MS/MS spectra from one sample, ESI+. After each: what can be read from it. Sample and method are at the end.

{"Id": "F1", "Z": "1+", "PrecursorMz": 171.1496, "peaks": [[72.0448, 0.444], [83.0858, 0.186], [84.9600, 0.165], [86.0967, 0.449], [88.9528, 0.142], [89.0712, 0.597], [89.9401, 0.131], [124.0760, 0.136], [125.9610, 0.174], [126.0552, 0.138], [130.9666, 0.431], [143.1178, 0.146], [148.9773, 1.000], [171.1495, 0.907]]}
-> Ion formula probably C9H19N2O+. Observed at 40 s.

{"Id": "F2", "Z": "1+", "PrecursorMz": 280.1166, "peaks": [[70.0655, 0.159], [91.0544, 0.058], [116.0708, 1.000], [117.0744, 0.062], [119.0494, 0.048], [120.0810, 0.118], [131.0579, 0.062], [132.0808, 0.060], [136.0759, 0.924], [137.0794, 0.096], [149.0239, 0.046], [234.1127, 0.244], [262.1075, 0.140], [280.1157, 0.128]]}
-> Ion formula probably C14H18NO5+. Likely class: Carboxylic acids and derivatives. This scan alone may not settle the call. Observed at 44 s.
Peak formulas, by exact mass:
- 70.0655 C4H8N+
- 91.0544 C7H7+ (C7H11NO5 lost)
- 116.0708 C5H10NO2+ (C9H8O3 lost)
- 119.0494 C8H7O+ (C6H11NO4 lost)
- 120.0810 C8H10N+ (C6H8O5 lost)
- 132.0808 C9H10N+ (C5H8O5 lost)
- 136.0759 C8H10NO+ (C6H8O4 lost)
- 149.0239 C8H5O3+ (C6H13NO2 lost)
- 234.1127 C13H16NO3+ (CH2O2 lost)
- 262.1075 C14H16NO4+ (H2O lost)
- 280.1157 C14H18NO5+ precursor

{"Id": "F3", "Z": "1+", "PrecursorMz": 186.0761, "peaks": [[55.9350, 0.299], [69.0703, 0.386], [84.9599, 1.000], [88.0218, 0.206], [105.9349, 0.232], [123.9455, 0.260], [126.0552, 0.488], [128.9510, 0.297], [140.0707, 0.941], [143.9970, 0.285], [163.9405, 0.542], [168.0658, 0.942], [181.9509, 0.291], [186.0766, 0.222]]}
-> Ion C8H12NO4+, likely [M+H]+ of C8H11NO4; structure open. Observed at 45 s.

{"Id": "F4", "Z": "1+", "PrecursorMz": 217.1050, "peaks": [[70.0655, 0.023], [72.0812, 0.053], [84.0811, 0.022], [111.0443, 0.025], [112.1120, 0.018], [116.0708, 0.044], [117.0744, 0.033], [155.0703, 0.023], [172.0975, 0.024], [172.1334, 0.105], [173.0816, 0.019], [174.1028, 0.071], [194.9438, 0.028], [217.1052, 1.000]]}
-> Small ions: 112.1120 C7H14N+, 84.0811 C5H10N+, 72.0812 C4H10N+, 70.0655 C4H8N+. Observed at 37 s.

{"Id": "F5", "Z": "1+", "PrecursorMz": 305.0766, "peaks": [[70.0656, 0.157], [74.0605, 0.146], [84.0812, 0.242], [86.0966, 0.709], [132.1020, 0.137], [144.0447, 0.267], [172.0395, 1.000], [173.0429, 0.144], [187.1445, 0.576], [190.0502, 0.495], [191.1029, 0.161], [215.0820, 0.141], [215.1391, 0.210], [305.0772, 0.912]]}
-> Ion C14H13N2O6+, likely [M+H]+ of C14H12N2O6; structure open. Observed at 41 s.

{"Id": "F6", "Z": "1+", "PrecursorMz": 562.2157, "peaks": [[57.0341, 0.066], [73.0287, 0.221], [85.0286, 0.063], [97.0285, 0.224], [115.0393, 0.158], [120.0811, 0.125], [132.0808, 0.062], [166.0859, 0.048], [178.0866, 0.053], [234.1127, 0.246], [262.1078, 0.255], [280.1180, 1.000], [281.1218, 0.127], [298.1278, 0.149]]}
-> Ion formula probably C24H36NO14+. Observed at 38 s.
Peak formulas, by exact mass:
- 57.0341 C3H5O+
- 73.0287 C3H5O2+
- 85.0286 C4H5O2+
- 97.0285 C5H5O2+
- 115.0393 C5H7O3+
- 120.0811 C8H10N+
- 132.0808 C9H10N+
- 166.0859 C9H12NO2+
- 178.0866 C10H12NO2+
- 234.1127 C13H16NO3+
- 262.1078 C14H16NO4+
- 280.1180 C14H18NO5+
- 298.1278 C14H20NO6+

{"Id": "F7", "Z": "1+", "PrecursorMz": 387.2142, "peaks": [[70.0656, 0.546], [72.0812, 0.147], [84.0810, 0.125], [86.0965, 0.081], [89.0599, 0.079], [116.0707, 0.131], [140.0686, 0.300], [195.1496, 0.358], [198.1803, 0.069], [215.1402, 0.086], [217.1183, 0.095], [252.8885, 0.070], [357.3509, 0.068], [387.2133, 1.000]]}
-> Small ions: 116.0707 C5H10NO2+, 89.0599 C4H9O2+, 86.0965 C5H12N+, 84.0810 C5H10N+, 72.0812 C4H10N+, 70.0656 C4H8N+. Observed at 41 s.

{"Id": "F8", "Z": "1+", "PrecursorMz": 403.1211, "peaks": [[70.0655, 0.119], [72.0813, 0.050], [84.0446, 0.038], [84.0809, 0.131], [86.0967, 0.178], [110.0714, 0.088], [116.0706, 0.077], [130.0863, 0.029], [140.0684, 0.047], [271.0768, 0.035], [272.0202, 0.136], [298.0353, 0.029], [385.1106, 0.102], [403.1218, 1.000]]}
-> Neutral losses: H2O to 385.1106, C5H8O4 to 271.0768. Small ions: 116.0706 C5H10NO2+, 86.0967 C5H12N+, 84.0809 C5H10N+, 84.0446 C4H6NO+, 72.0813 C4H10N+, 70.0655 C4H8N+. Observed at 39 s.

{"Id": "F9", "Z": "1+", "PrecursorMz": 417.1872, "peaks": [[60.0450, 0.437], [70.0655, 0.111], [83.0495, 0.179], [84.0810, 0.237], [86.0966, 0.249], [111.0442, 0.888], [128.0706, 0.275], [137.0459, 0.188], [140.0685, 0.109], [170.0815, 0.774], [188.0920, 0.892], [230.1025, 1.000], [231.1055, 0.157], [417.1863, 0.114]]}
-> Small ions: 86.0966 C5H12N+, 84.0810 C5H10N+, 70.0655 C4H8N+, 60.0450 C2H6NO+. Observed at 35 s.

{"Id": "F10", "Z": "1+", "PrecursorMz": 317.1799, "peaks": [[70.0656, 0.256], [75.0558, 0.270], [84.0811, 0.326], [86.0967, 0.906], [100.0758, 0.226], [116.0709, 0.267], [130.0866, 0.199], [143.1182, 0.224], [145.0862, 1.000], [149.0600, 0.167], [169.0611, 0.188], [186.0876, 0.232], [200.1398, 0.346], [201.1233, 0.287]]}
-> Ion C13H25N4O5+, likely [M+H]+ of C13H24N4O5; structure open. This scan alone may not settle the call. Observed at 40 s.
Peak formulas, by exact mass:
- 70.0656 C4H8N+
- 75.0558 C2H7N2O+
- 84.0811 C5H10N+
- 86.0967 C5H12N+
- 100.0758 C5H10NO+
- 116.0709 C5H10NO2+
- 130.0866 C6H12NO2+ (C7H13N3O3 lost)
- 143.1182 C7H15N2O+ (C6H10N2O4 lost)
- 145.0862 C7H13O3+ (C6H12N4O2 lost)
- 149.0600 C9H9O2+ (C4H16N4O3 lost)
- 169.0611 C7H9N2O3+ (C6H16N2O2 lost)
- 186.0876 C7H12N3O3+ (C6H13NO2 lost)
- 200.1398 C9H18N3O2+ (C4H7NO3 lost)
- 201.1233 C9H17N2O3+ (C4H8N2O2 lost)

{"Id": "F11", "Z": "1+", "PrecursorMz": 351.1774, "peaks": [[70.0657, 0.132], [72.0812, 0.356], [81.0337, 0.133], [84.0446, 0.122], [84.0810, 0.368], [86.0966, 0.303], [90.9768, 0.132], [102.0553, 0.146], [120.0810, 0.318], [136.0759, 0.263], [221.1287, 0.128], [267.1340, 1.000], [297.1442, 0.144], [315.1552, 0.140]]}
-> Ion C14H27N2O8+, likely [M+H]+ of C14H26N2O8; structure open. Likely class: Carboxylic acids and derivatives. Observed at 43 s.
Candidates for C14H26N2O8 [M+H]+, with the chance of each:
- CC(C)CC(NC(=O)CNCC(=O)C(O)C(O)C(O)CO)C(=O)O (in silico), p=0.10
- CCC(C)C(NC(=O)CNCC(=O)C(O)C(O)C(O)CO)C(=O)O (in silico), p=0.03
- something else, p=0.87
Peak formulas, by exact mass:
- 70.0657 C4H8N+
- 72.0812 C4H10N+
- 81.0337 C5H5O+
- 84.0446 C4H6NO+
- 84.0810 C5H10N+
- 86.0966 C5H12N+
- 102.0553 C4H8NO2+
- 120.0810 C8H10N+
- 136.0759 C8H10NO+
- 221.1287 C12H17N2O2+ (C2H10O6 lost)
- 267.1340 C13H19N2O4+ (CH8O4 lost)
- 297.1442 C14H21N2O5+ (3 H2O lost)
- 315.1552 C14H23N2O6+ (2 H2O lost)

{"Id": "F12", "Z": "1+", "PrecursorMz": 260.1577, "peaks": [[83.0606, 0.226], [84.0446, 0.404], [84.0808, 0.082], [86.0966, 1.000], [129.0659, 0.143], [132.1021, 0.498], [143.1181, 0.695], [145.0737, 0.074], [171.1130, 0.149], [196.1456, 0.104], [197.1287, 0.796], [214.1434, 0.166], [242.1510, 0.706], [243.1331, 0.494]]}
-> Small ions: 86.0966 C5H12N+. Observed at 38 s.

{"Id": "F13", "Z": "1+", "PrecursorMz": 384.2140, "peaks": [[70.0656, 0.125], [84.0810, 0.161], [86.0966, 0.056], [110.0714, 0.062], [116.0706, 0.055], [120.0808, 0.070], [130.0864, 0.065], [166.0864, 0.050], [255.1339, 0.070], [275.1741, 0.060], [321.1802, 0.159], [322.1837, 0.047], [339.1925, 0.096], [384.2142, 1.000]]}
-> Ion formula probably C18H30N3O6+. Observed at 34 s.
Peak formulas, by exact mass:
- 70.0656 C4H8N+
- 84.0810 C5H10N+
- 86.0966 C5H12N+
- 110.0714 C5H8N3+
- 116.0706 C5H10NO2+
- 120.0808 C8H10N+
- 130.0864 C6H12NO2+
- 166.0864 C9H12NO2+
- 255.1339 C12H19N2O4+ (C6H11NO2 lost)
- 275.1741 C16H23N2O2+ (C2H7NO4 lost)
- 321.1802 C17H25N2O4+ (CH5NO2 lost)
- 339.1925 C17H27N2O5+ (CH3NO lost)
- 384.2142 C18H30N3O6+ precursor

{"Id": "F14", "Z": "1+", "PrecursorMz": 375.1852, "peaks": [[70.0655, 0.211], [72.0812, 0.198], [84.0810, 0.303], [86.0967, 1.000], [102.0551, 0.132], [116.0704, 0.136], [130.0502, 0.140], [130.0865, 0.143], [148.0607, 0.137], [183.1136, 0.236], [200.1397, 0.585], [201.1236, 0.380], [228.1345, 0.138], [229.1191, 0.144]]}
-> [M+H]+ of C15H26N4O7; a weak lead is Leu-Asp-Gln, CC(C)CC(N)C(=O)NC(CC(=O)O)C(=O)NC(CCC(N)=O)C(=O)O or something close to it. Observed at 38 s.
Peak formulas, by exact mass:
- 70.0655 C4H8N+
- 72.0812 C4H10N+
- 84.0810 C5H10N+
- 86.0967 C5H12N+
- 102.0551 C4H8NO2+
- 116.0704 C5H10NO2+
- 130.0502 C5H8NO3+
- 130.0865 C6H12NO2+
- 148.0607 C5H10NO4+
- 183.1136 C9H15N2O2+ (C6H12N2O5 lost)
- 200.1397 C9H18N3O2+ (C6H9NO5 lost)
- 201.1236 C9H17N2O3+ (C6H10N2O4 lost)
- 228.1345 C10H18N3O3+ (C5H9NO4 lost)
- 229.1191 C10H17N2O4+ (C5H10N2O3 lost)

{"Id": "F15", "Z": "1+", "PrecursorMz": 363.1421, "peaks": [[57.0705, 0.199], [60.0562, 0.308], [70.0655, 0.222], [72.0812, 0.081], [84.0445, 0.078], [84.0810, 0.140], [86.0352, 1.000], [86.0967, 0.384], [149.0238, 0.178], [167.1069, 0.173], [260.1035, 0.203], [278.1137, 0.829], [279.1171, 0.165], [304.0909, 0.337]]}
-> Small ions: 86.0967 C5H12N+, 84.0810 C5H10N+, 84.0445 C4H6NO+, 72.0812 C4H10N+, 70.0655 C4H8N+, 57.0705 C4H9+. Observed at 41 s.

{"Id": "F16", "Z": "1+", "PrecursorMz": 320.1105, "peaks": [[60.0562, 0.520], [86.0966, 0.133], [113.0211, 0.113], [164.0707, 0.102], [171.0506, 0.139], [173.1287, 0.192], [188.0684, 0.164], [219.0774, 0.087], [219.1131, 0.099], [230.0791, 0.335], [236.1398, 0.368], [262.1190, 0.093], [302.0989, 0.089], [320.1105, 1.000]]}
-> Ion formula probably C14H19NNaO6+. Observed at 34 s.
Candidates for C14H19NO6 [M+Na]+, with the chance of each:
- O=C(O)C(Cc1ccccc1)NCC(=O)C(O)C(O)CO, p=0.30
- something else, p=0.70
Peak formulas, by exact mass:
- 86.0966 C5H12N+
- 113.0211 C3H6NaO3+
- 164.0707 C9H10NO2+ (C5H9NaO4 lost)
- 188.0684 C9H11NNaO2+ (C5H8O4 lost)
- 230.0791 C11H13NNaO3+ (C3H6O3 lost)
- 262.1190 C13H19NaO4+•
- 302.0989 C14H17NNaO5+ (H2O lost)
- 320.1105 C14H19NNaO6+ precursor

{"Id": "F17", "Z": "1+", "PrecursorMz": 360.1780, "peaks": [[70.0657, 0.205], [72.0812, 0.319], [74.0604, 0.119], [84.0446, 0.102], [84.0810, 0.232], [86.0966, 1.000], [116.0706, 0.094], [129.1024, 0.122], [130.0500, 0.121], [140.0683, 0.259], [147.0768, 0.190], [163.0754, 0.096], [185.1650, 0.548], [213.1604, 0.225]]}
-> Ion formula probably C20H26NO5+. This scan alone may not settle the call. Observed at 40 s.
Peak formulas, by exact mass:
- 163.0754 C10H11O2+ (C10H15NO3 lost)

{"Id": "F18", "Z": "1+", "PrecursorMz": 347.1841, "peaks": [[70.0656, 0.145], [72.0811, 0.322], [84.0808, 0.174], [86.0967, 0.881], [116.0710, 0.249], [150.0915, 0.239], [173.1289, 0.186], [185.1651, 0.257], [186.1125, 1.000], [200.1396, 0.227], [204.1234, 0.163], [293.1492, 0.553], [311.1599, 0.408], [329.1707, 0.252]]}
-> Ion C15H27N2O7+, likely [M+H]+ of C15H26N2O7; structure open. Likely class: Carboxylic acids and derivatives. Observed at 38 s.
Peak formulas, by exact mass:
- 70.0656 C4H8N+
- 72.0811 C4H10N+
- 84.0808 C5H10N+
- 86.0967 C5H12N+
- 116.0710 C5H10NO2+
- 150.0915 C9H12NO+ (C6H15NO6 lost)
- 173.1289 C8H17N2O2+ (C7H10O5 lost)
- 185.1651 C10H21N2O+ (C5H6O6 lost)
- 186.1125 C9H16NO3+ (C6H11NO4 lost)
- 204.1234 C9H18NO4+ (C6H9NO3 lost)
- 293.1492 C15H21N2O4+ (3 H2O lost)
- 311.1599 C15H23N2O5+ (2 H2O lost)
- 329.1707 C15H25N2O6+ (H2O lost)

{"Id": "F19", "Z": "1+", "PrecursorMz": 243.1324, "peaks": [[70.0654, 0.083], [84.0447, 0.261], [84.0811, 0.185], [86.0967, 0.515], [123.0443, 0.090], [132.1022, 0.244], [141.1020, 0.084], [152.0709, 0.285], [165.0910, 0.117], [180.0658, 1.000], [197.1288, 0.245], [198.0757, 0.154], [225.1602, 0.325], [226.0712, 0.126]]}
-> Neutral losses: C2H7N to 198.0757. Small ions: 86.0967 C5H12N+, 84.0811 C5H10N+, 84.0447 C4H6NO+, 70.0654 C4H8N+. Observed at 44 s.

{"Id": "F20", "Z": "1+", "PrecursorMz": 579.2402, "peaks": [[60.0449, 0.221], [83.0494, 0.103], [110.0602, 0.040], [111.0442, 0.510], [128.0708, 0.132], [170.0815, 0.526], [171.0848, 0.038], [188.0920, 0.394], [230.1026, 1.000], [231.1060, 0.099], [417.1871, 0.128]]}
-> Ion formula probably C24H39N2O14+. This ion alone may not settle the call. Observed at 36 s.
Peak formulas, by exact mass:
- 60.0449 C2H6NO+
- 83.0494 C5H7O+
- 111.0442 C6H7O2+
- 128.0708 C6H10NO2+
- 170.0815 C8H12NO3+
- 188.0920 C8H14NO4+
- 230.1026 C10H16NO5+
- 417.1871 C18H29N2O9+ (C6H10O5 lost)

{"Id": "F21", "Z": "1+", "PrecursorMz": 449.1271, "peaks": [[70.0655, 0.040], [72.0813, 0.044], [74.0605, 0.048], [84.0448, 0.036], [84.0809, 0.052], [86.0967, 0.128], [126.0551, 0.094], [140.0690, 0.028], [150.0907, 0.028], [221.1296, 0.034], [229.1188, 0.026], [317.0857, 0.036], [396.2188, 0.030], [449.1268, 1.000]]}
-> Neutral losses: C5H8O4 to 317.0857. Small ions: 86.0967 C5H12N+, 84.0809 C5H10N+, 84.0448 C4H6NO+, 74.0605 C3H8NO+, 72.0813 C4H10N+, 70.0655 C4H8N+. Observed at 39 s.

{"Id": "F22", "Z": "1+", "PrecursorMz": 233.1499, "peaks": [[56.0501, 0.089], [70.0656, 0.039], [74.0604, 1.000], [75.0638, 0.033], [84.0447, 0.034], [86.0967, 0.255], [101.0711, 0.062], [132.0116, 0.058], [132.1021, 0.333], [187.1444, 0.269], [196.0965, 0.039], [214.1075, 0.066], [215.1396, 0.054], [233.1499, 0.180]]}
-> Ion C10H21N2O4+, likely [M+H]+ of C10H20N2O4; structure open. Likely class: Carboxylic acids and derivatives. Observed at 35 s.
Candidates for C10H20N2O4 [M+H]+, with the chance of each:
- Threonylleucine, CC(C)CC(NC(=O)C(N)C(C)O)C(=O)O, p=0.30
- Thr-Ile, CCC(C)C(NC(=O)C(N)C(C)O)C(=O)O, p=0.10
- something else, p=0.60
Peak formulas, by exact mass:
- 56.0501 C3H6N+ (C7H15NO4 lost)
- 74.0604 C3H8NO+ (C7H13NO3 lost)
- 86.0967 C5H12N+ (C5H9NO4 lost)
- 101.0711 C4H9N2O+ (C6H12O3 lost)
- 132.1021 C6H14NO2+ (C4H7NO2 lost)
- 187.1444 C9H19N2O2+ (CH2O2 lost)
- 215.1396 C10H19N2O3+ (H2O lost)
- 233.1499 C10H21N2O4+ precursor

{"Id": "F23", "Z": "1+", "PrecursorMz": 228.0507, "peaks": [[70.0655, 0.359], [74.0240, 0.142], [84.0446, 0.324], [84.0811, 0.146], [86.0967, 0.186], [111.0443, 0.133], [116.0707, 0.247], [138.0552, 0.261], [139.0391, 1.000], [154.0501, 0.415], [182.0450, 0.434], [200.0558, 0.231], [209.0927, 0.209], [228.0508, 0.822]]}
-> Ion formula probably C9H10NO6+. Observed at 37 s.
Peak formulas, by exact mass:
- 74.0240 C2H4NO2+ (C7H6O4 lost)
- 84.0446 C4H6NO+ (C5H4O5 lost)
- 111.0443 C6H7O2+ (C3H3NO4 lost)
- 138.0552 C7H8NO2+ (C2H2O4 lost)
- 139.0391 C7H7O3+ (C2H3NO3 lost)
- 154.0501 C7H8NO3+ (C2H2O3 lost)
- 182.0450 C8H8NO4+ (CH2O2 lost)
- 200.0558 C8H10NO5+ (CO lost)
- 228.0508 C9H10NO6+ precursor

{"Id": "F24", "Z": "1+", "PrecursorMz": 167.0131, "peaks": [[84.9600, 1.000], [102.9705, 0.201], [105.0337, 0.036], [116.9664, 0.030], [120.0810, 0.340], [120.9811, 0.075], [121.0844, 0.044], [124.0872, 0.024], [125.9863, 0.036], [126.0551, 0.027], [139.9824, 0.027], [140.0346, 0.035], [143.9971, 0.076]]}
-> Likely calcium adduct ion: CaC5H7N2O2+. Observed at 40 s.

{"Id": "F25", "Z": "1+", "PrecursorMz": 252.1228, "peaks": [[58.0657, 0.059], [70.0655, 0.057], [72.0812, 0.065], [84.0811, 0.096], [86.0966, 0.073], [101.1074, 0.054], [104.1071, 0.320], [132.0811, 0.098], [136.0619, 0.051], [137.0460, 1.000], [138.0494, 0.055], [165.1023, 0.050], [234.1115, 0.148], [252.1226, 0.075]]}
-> Neutral losses: H2O to 234.1115. Small ions: 132.0811 C9H10N+, 104.1071 C5H14NO+, 101.1074 C5H13N2+, 86.0966 C5H12N+, 84.0811 C5H10N+, 72.0812 C4H10N+, 70.0655 C4H8N+, 58.0657 C3H8N+. Observed at 38 s.

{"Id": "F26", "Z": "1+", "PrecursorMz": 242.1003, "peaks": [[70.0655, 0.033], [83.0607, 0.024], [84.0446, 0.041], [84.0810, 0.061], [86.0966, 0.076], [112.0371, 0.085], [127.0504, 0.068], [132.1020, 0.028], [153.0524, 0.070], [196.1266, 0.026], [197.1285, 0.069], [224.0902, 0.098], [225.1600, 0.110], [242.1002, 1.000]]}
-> The ion is C9H17NNaO5+. Observed at 37 s.
Peak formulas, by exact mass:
- 70.0655 C4H8N+ (C5H9NaO5 lost)
- 84.0446 C4H6NO+ (C5H11NaO4 lost)
- 84.0810 C5H10N+ (C4H7NaO5 lost)
- 86.0966 C5H12N+ (C4H5NaO5 lost)
- 112.0371 C3H7NNaO2+ (C6H10O3 lost)
- 132.1020 C6H14NO2+ (C3H3NaO3 lost)
- 153.0524 C6H10NaO3+ (C3H7NO2 lost)
- 224.0902 C9H15NNaO4+ (H2O lost)
- 242.1002 C9H17NNaO5+ precursor

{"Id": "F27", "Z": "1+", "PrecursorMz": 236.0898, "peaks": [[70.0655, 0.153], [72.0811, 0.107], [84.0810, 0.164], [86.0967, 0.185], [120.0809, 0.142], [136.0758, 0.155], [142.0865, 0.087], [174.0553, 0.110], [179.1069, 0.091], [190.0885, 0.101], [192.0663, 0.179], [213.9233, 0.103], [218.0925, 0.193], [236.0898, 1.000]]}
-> Ion C10H15NNaO4+, likely [M+Na]+ of C10H15NO4; structure open. This ion alone may not settle the call. Observed at 36 s.
Peak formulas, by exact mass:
- 70.0655 C4H8N+ (C6H7NaO4 lost)
- 72.0811 C4H10N+ (C6H5NaO4 lost)
- 84.0810 C5H10N+ (C5H5NaO4 lost)
- 86.0967 C5H12N+ (C5H3NaO4 lost)
- 120.0809 C8H10N+ (C2H5NaO4 lost)
- 136.0758 C8H10NO+ (C2H5NaO3 lost)
- 142.0865 C7H12NO2+ (C3H3NaO2 lost)
- 236.0898 C10H15NNaO4+ precursor

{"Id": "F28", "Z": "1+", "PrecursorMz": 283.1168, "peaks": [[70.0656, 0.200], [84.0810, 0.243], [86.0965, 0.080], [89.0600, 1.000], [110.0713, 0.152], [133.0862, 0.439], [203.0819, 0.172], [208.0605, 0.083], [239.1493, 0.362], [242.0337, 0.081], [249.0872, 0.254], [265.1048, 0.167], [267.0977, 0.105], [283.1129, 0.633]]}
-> Small ions: 89.0600 C4H9O2+, 86.0965 C5H12N+, 84.0810 C5H10N+, 70.0656 C4H8N+. Observed at 43 s.

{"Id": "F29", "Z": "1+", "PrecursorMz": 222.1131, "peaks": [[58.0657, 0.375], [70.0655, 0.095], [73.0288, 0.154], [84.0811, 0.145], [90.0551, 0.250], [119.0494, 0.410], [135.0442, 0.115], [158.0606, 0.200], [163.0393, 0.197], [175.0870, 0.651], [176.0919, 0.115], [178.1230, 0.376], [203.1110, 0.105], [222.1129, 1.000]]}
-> Ion formula probably C12H16NO3+. Observed at 35 s.
Peak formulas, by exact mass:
- 58.0657 C3H8N+ (C9H8O3 lost)
- 70.0655 C4H8N+ (C8H8O3 lost)
- 73.0288 C3H5O2+ (C9H11NO lost)
- 84.0811 C5H10N+ (C7H6O3 lost)
- 90.0551 C3H8NO2+ (C9H8O lost)
- 119.0494 C8H7O+ (C4H9NO2 lost)
- 135.0442 C8H7O2+ (C4H9NO lost)
- 158.0606 C10H8NO+ (C2H8O2 lost)
- 163.0393 C9H7O3+ (C3H9N lost)
- 178.1230 C11H16NO+ (CO2 lost)
- 222.1129 C12H16NO3+ precursor

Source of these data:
Sample origin: Mus musculus
MS platform: Q Exactive
Strain: C57BL/6N
Material: feces
Method: C18 UHPLC, Q Exactive, positive mode
Project: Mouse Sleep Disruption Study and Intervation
Tags: Sleep Disruption
